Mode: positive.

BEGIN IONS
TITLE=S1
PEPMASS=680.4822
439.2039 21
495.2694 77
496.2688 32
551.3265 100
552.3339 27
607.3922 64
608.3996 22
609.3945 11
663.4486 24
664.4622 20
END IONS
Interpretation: [M+NH4]+ of C42H63O4P, probably Tris(2,4-di-tert-butylphenyl)phosphate, CC(C)(C)c1ccc(OP(=O)(Oc2ccc(C(C)(C)C)cc2C(C)(C)C)Oc2ccc(C(C)(C)C)cc2C(C)(C)C)c(C(C)(C)C)c1. Class: Organic phosphoric acids and derivatives. Estimated probability 0.79. RT 10.8 min.
Candidates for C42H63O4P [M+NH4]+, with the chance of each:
  Tris(2,4-di-tert-butylphenyl)phosphate, CC(C)(C)c1ccc(OP(=O)(Oc2ccc(C(C)(C)C)cc2C(C)(C)C)Oc2ccc(C(C)(C)C)cc2C(C)(C)C)c(C(C)(C)C)c1, p=79%
  other, p=21%
Fragment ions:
  439.2039: C26H32O4P+
  551.3265: C34H48O4P+
  552.3339: C34H49O4P+•
  607.3922: C38H56O4P+
  608.3996: C38H57O4P+•
  664.4622: C42H65O4P+•

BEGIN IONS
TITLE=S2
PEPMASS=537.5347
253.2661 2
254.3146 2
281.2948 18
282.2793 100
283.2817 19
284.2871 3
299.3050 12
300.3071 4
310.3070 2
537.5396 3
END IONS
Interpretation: Ion C34H69N2O2+, likely [M+H]+ of C34H68N2O2; structure open. A better scan would help confirm this. Estimated probability 0.93. RT 11.2 min.
Candidates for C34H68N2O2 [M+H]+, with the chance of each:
  N-[2-(hexadecanoylamino)ethyl]hexadecanamide, CCCCCCCCCCCCCCCC(=O)NCCNC(=O)CCCCCCCCCCCCCCC, p=45%
  other, p=55%
Fragment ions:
  281.2948: C18H37N2+
  282.2793: C18H36NO+
  299.3050: C18H39N2O+
  537.5396: precursor

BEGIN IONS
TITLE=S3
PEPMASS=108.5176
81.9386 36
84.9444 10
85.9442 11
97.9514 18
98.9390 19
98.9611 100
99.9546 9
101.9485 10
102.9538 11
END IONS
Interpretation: Likely inorganic or metal-containing ion. Estimated probability 0.80. RT 12.2 min.

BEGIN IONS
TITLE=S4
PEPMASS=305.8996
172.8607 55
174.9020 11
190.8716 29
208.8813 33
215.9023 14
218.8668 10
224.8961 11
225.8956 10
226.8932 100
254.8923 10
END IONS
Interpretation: Likely inorganic or metal-containing ion. Estimated probability 0.80. RT 12.3 min.

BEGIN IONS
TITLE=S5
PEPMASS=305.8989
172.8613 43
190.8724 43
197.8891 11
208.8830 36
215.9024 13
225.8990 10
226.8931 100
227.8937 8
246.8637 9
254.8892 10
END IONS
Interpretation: Likely inorganic or metal-containing ion. Estimated probability 0.80. RT 12.3 min.

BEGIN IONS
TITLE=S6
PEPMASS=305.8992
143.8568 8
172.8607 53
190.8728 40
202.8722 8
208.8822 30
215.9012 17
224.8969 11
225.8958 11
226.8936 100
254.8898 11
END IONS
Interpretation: Likely inorganic or metal-containing ion. Estimated probability 0.80. RT 12.4 min.

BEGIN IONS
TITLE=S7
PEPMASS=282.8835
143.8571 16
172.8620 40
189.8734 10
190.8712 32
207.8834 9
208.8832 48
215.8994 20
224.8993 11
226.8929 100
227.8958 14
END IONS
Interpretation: Likely inorganic or metal-containing ion. Estimated probability 0.80. RT 12.4 min.

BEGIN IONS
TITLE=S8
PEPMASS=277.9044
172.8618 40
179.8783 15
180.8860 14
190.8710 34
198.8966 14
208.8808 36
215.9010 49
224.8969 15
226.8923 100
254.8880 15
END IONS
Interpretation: Likely inorganic or metal-containing ion. Estimated probability 0.80. RT 12.4 min.

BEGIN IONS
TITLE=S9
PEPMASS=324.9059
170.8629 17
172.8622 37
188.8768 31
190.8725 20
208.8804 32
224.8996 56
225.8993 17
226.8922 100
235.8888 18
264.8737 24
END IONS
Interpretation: Likely inorganic or metal-containing ion. A better scan would help confirm this. Estimated probability 0.78. RT 12.5 min.

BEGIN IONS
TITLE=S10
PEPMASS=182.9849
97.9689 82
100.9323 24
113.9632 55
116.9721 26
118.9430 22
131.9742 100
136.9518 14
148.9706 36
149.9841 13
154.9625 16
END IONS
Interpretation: Likely inorganic or metal-containing ion. Estimated probability 0.80. RT 12.5 min.

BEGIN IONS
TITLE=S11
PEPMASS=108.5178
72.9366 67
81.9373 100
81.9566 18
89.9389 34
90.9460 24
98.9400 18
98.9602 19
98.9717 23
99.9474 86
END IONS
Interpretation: Likely inorganic or metal-containing ion. Estimated probability 0.80. RT 12.5 min.

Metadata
Acquired on: impact
Method: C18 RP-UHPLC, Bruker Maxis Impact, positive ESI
Run type: blank
Title: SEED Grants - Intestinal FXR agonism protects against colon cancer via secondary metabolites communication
